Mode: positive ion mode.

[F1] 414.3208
mz[85.101] = 22.52 C6H13+
mz[89.060] = 47.00
mz[93.070] = 7.20 C7H9+
mz[121.064] = 66.16 C8H9O+
mz[133.086] = 24.79
mz[165.091] = 44.41 C10H13O2+
mz[177.112] = 6.48
mz[209.117] = 12.07 C12H17O3+
mz[271.153] = 100.00 C14H23O5+
mz[397.294] = 7.71 C23H41O5+
Annotation: Ion C23H44NO5+, likely [M+NH4]+ of C23H40O5; structure open. (p = 1.00). It comes off at 641 s.
Possible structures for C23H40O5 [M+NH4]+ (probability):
- CCCCCCC(C)(C)c1ccc(OCCOCCOCCOCCO)cc1 (30%)
- something else (70%)

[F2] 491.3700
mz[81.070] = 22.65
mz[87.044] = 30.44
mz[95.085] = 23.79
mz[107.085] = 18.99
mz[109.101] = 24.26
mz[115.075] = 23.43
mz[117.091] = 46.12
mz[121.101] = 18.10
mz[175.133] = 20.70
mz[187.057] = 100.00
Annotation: By mass alone: 117.091 C6H13O2+, 115.075 C6H11O2+, 109.101 C8H13+, 107.085 C8H11+, 95.085 C7H11+, 87.044 C4H7O2+, 81.070 C6H9+. Candidate ion formulas, none certain: C28H52NaO5+ 0.10. It comes off at 643 s.

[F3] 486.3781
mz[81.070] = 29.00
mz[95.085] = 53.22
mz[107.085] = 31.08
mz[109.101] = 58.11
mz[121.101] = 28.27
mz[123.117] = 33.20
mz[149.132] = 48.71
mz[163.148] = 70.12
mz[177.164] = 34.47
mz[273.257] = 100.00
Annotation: Candidate ion formulas, none certain: C27H52NO6+ 0.70. Under C27H52NO6+: peaks explained: 177.164 C13H21+, 163.148 C12H19+, 149.132 C11H17+, 123.117 C9H15+, 109.101 C8H13+, 107.085 C8H11+, 95.085 C7H11+, 81.070 C6H9+. It comes off at 643 s.

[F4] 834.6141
mz[81.070] = 10.97 C6H9+
mz[87.044] = 15.49 C4H7O2+
mz[97.065] = 26.00 C6H9O+
mz[99.080] = 9.84 C6H11O+
mz[115.075] = 100.00 C6H11O2+
mz[117.091] = 44.41 C6H13O2+
mz[175.133] = 14.64 C9H19O3+
mz[184.073] = 13.54 C9H12O4+•
mz[313.273] = 20.96 C19H37O3+
mz[335.257] = 12.61 C21H35O3+
Annotation: Best ion formula, uncertain: C41H88NO15+. The call may need more than this one scan. (p = 0.59). It comes off at 644 s.
Possible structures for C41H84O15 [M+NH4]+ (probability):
- CCCCCCCCCCCCCOCCOCCOCCOCCOCCOCCOCCOCCOCCOCCOCCOCCOCCOCCO (22%)
- CC(C)CCCCCCCCCCOCCOCCOCCOCCOCCOCCOCCOCCOCCOCCOCCOCCOCCOCCO (7%)
- something else (71%)

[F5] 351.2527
mz[95.085] = 29.54 C7H11+
mz[107.085] = 25.85 C8H11+
mz[109.101] = 29.08 C8H13+
mz[123.117] = 43.36 C9H15+
mz[149.132] = 27.78 C11H17+
mz[201.163] = 26.78 C15H21+
mz[213.111] = 37.72 C11H17O4+
mz[283.205] = 29.39 C20H27O+
mz[301.215] = 26.00 C20H29O2+
mz[333.242] = 100.00 C21H33O3+
Annotation: Ion C21H35O4+, likely [M+H]+ of C21H34O4; structure open. Likely class: Prenol lipids. (p = 0.89). It comes off at 645 s.

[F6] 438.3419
mz[81.070] = 12.21 C6H9+
mz[85.101] = 62.35 C6H13+
mz[89.060] = 100.00 C4H9O2+
mz[95.085] = 17.40 C7H11+
mz[109.101] = 14.83 C8H13+
mz[133.086] = 73.93
mz[149.023] = 22.67
mz[177.112] = 14.51 C8H17O4+
mz[239.148] = 53.37 C10H23O6+
mz[421.352] = 42.77
Annotation: Ion C22H48NO7+, likely [M+NH4]+ of C22H44O7; structure open. (p = 0.84). It comes off at 646 s.
Possible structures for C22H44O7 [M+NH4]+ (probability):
- 3,6,9,12,15-Pentaoxaheptacosanoicacid, CCCCCCCCCCCCOCCOCCOCCOCCOCC(=O)O (30%)
- CCCCCCCCCCCCOC(=O)COCCOCCOCCOCCO (in silico) (3%)
- something else (67%)

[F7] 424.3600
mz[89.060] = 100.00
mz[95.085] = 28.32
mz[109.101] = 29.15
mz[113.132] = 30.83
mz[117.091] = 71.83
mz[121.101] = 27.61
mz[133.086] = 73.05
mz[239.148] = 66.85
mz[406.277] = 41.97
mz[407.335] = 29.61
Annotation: By mass alone: 117.091 C6H13O2+, 113.132 C8H17+, 109.101 C8H13+, 95.085 C7H11+, 89.060 C4H9O2+. It comes off at 648 s.

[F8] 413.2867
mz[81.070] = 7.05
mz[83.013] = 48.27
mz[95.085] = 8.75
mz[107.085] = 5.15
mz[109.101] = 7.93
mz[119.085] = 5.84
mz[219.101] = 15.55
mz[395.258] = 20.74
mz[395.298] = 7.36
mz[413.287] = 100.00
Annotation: By mass alone: 119.085 C9H11+, 109.101 C8H13+, 107.085 C8H11+, 95.085 C7H11+, 83.013 C4H3O2+, 81.070 C6H9+. It comes off at 648 s.

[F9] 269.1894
mz[95.085] = 18.03 C7H11+
mz[119.085] = 0.94 C9H11+
mz[121.064] = 2.07 C8H9O+
mz[147.080] = 0.95 C10H11O+
mz[175.111] = 10.46 C12H15O+
mz[187.111] = 1.00 C13H15O+
mz[189.127] = 0.95 C13H17O+
mz[227.143] = 1.11 C16H19O+
mz[240.150] = 1.27
mz[269.189] = 100.00 C19H25O+ (precursor)
Annotation: Best ion formula, uncertain: C19H25O+. The call may need more than this one scan. (p = 0.82). It comes off at 648 s.

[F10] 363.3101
mz[81.070] = 36.60 C6H9+
mz[83.085] = 34.96 C6H11+
mz[85.101] = 100.00 C6H13+
mz[89.060] = 42.60
mz[95.085] = 55.91 C7H11+
mz[97.101] = 43.70 C7H13+
mz[107.085] = 33.50 C8H11+
mz[109.101] = 45.61 C8H13+
mz[117.091] = 84.67 C6H13O2+
mz[345.278] = 39.40
Annotation: Ion C20H43O5+, likely [M+H]+ of C20H42O5; structure open. (p = 0.78). It comes off at 649 s.

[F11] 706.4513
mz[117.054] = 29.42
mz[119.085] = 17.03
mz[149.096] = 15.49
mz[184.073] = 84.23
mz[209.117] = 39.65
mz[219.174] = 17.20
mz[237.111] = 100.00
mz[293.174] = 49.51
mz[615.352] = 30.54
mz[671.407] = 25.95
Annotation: Candidate ion formulas, none certain: C39H64NO10+ 0.64. Under C39H64NO10+: main product ions: 293.174 C17H25O4+, 237.111 C13H17O4+, 219.174 C15H23O+, 209.117 C12H17O3+, 149.096 C10H13O+, 119.085 C9H11+, 117.054 C5H9O3+. It comes off at 651 s.

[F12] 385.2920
mz[81.070] = 8.92 C6H9+
mz[95.085] = 12.15 C7H11+
mz[107.085] = 7.00 C8H11+
mz[109.101] = 10.75 C8H13+
mz[121.101] = 6.74
mz[123.117] = 7.63 C9H15+
mz[135.116] = 5.83 C10H15+
mz[353.207] = 7.15
mz[367.265] = 10.34
mz[385.293] = 100.00 C20H42NaO5+ (precursor)
Annotation: Tentatively 3,6,9,12-Tetraoxatetracosan-1-ol, CCCCCCCCCCCCOCCOCCOCCOCCO or a related isomer (C20H42O5, [M+Na]+). Likely class: Organooxygen compounds. This ion alone may not settle the call. (p = 0.63). It comes off at 652 s.

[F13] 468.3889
mz[83.085] = 11.66 C6H11+
mz[85.101] = 18.92 C6H13+
mz[89.060] = 100.00
mz[101.096] = 29.88 C6H13O+
mz[117.091] = 30.27 C6H13O2+
mz[133.086] = 52.39
mz[159.138] = 16.86 C9H19O2+
mz[177.112] = 16.13
mz[283.174] = 15.77 C12H27O7+
mz[451.361] = 20.00 C24H51O7+
Annotation: Ion C24H54NO7+, likely [M+NH4]+ of C24H50O7; structure open. (p = 0.77). It comes off at 652 s.
Possible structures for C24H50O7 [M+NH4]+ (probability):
- Hexaethylene glycol monododecyl ether, CCCCCCCCCCCCOCCOCCOCCOCCOCCOCCO (37%)
- CCCCCCCCOCCOCCOCCOCCOCCOCCCCCCO (10%)
- something else (53%)

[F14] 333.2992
mz[81.070] = 30.10 C6H9+
mz[85.101] = 48.43 C6H13+
mz[89.060] = 100.00
mz[95.085] = 40.09 C7H11+
mz[107.085] = 24.61 C8H11+
mz[109.101] = 30.92 C8H13+
mz[119.085] = 25.60 C9H11+
mz[121.101] = 22.16
mz[133.086] = 21.36
mz[151.096] = 63.93 C6H15O4+
Annotation: Tentatively 2-[2-(2-tridecoxyethoxy)ethoxy]ethanol, CCCCCCCCCCCCCOCCOCCOCCO or a related isomer (C19H40O4, [M+H]+). Likely class: Organooxygen compounds. (p = 0.51). It comes off at 653 s.
Possible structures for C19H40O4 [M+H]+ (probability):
- 2-[2-(2-tridecoxyethoxy)ethoxy]ethanol, CCCCCCCCCCCCCOCCOCCOCCO (41%)
- something else (59%)

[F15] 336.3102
mz[81.070] = 9.27 C6H9+
mz[83.085] = 8.09 C6H11+
mz[85.101] = 34.30 C6H13+
mz[89.059] = 100.00
mz[95.085] = 11.00 C7H11+
mz[97.101] = 8.32 C7H13+
mz[109.101] = 7.50 C8H13+
mz[133.086] = 31.08
mz[151.096] = 68.75 C6H15O4+
mz[319.282] = 21.74
Annotation: Likely Triethylene Glycol Monododecyl Ether, CCCCCCCCCCCCOCCOCCOCCO or a close isomer (C18H38O4, [M+NH4]+). Likely class: Organooxygen compounds. (p = 0.78). It comes off at 653 s.
Possible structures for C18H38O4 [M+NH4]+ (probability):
- Triethylene Glycol Monododecyl Ether, CCCCCCCCCCCCOCCOCCOCCO (78%)
- 2-[2-[2-(3-methylundecoxy)ethoxy]ethoxy]ethanol, CCCCCCCCC(C)CCOCCOCCOCCO (3%)
- something else (19%)
